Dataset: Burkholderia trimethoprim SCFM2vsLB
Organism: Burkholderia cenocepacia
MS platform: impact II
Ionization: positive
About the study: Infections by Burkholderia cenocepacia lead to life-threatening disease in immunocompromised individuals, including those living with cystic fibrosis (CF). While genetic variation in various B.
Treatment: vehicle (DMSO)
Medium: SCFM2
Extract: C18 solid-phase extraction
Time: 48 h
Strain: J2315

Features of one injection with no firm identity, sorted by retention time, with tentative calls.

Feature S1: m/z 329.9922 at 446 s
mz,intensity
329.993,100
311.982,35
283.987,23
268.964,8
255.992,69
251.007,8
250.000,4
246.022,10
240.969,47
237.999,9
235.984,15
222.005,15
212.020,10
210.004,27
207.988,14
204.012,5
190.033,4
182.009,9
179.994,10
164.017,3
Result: Tentative composition C12H12NO4S3+. Estimated probability 0.69.
Peak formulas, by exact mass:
  164.017 C8H6NOS+
  179.994 C8H6NS2+
  182.009 C8H8NS2+
  190.033 C10H8NOS+
  207.988 C9H6NOS2+
  210.004 C9H8NOS2+
  212.020 C9H10NOS2+
  237.999 C10H8NO2S2+ (C2H4O2S lost)
  246.022 C12H8NO3S+ (H4OS2 lost)
  255.992 C10H10NOS3+ (C2H2O3 lost)
  283.987 C11H10NO2S3+ (CH2O2 lost)
  311.982 C12H10NO3S3+ (H2O lost)
  329.993 C12H12NO4S3+ (precursor)

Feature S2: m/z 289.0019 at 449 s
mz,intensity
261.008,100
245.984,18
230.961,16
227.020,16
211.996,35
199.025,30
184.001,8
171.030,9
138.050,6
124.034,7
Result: Ion C11H13O3S3+, likely [M+H]+ of C11H12O3S3; structure open. Estimated probability 0.83.
Possible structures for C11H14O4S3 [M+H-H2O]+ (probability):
  CSc1c(O)c(SC)c(SC)c(O)c1CC(=O)O: 0.11
  not listed: 0.89
Peak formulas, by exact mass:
  171.030 C8H11S2+
  199.025 C9H11OS2+ (C2H2O2S lost)
  227.020 C10H11O2S2+ (CH2OS lost)
  230.961 C8H7O2S3+ (C3H6O lost)
  261.008 C10H13O2S3+ (CO lost)

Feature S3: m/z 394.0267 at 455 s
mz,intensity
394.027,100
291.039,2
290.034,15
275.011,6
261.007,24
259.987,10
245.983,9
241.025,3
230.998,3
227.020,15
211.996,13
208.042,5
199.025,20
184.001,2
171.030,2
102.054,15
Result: Candidate ion formulas, none certain: C13H16NO9S2+ (score 0.61, explains 100%). If C13H16NO9S2+: assigned ions: 208.042 C10H10NO2S+, 102.054 C4H8NO2+.

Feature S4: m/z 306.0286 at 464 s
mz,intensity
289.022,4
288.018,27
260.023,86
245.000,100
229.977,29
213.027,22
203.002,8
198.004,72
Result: Candidate ion formulas, none certain: C10H12NO8S+ (score 0.57, explains 100%). Top candidate: [M+H]+ of C10H11NO8S. If C10H12NO8S+: fragments: 288.018 C10H10NO7S+, 260.023 C9H10NO6S+, 229.977 C7H4NO6S+, 203.002 C7H7O5S+. Losses from the precursor: H2O to 288.018, CH2O2 to 260.023.

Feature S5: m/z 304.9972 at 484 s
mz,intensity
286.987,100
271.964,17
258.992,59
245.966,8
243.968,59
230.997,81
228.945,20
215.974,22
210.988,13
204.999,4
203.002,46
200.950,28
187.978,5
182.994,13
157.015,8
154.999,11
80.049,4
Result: Tentative composition C11H13O4S3+. Estimated probability 0.59.
Possible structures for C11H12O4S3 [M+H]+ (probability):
  CSC1=C(CC(=O)O)C(=O)C(SC)=C(SC)C1=O (in silico): 0.12
  not listed: 0.88
Peak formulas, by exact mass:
  154.999 C7H7S2+
  157.015 C7H9S2+
  182.994 C8H7OS2+
  200.950 C7H5OS3+
  203.002 C8H11S3+
  204.999 C7H9O3S2+ (C4H4OS lost)
  210.988 C9H7O2S2+ (C2H6O2S lost)
  228.945 C8H5O2S3+ (C3H8O2 lost)
  230.997 C9H11OS3+ (C2H2O3 lost)
  258.992 C10H11O2S3+ (CH2O2 lost)
  286.987 C11H11O3S3+ (H2O lost)

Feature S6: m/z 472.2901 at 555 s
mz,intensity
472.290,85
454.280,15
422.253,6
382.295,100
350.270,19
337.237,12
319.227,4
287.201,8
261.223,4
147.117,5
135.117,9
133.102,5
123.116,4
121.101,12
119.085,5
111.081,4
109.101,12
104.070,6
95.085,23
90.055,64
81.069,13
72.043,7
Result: Ion C24H42NO8+, likely [M+H]+ of C24H41NO8; structure open. Class: Carboxylic acids and derivatives. Estimated probability 0.83.
Peak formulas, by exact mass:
  72.043 C3H6NO+
  81.069 C6H9+
  90.055 C3H8NO2+
  95.085 C7H11+
  104.070 C4H10NO2+
  109.101 C8H13+
  111.081 C7H11O+
  119.085 C9H11+
  121.101 C9H13+
  123.116 C9H15+
  133.102 C10H13+
  135.117 C10H15+
  147.117 C11H15+
  261.223 C18H29O+
  337.237 C20H33O4+
  350.270 C21H36NO3+
  382.295 C22H40NO4+ (C2H2O4 lost)
  422.253 C23H36NO6+ (CH6O2 lost)
  454.280 C24H40NO7+ (H2O lost)
  472.290 C24H42NO8+ (precursor)

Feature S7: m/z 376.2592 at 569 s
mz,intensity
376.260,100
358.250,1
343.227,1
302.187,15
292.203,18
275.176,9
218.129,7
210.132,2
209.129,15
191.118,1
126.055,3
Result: Tentatively CC(C)(C)C(=O)Nc1cc(NC(=O)C(C)(C)C)cc(NC(=O)C(C)(C)C)c1 (C21H33N3O3, [M+H]+). Class: Benzene and substituted derivatives. Estimated probability 0.69.
Possible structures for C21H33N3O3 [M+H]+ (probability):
  CC(C)(C)C(=O)Nc1cc(NC(=O)C(C)(C)C)cc(NC(=O)C(C)(C)C)c1: 0.69
  not listed: 0.31
Peak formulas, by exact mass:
  126.055 C6H8NO2+
  191.118 C11H15N2O+
  209.129 C11H17N2O2+
  218.129 C12H16N3O+
  275.176 C16H23N2O2+
  302.187 C17H24N3O2+ (C4H10O lost)
  358.250 C21H32N3O2+ (H2O lost)
  376.260 C21H34N3O3+ (precursor)

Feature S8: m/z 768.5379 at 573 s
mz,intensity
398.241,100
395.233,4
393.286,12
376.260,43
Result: Tentative composition C42H70N7O6+. Another ion of the same compound would help confirm this. Estimated probability 0.69.
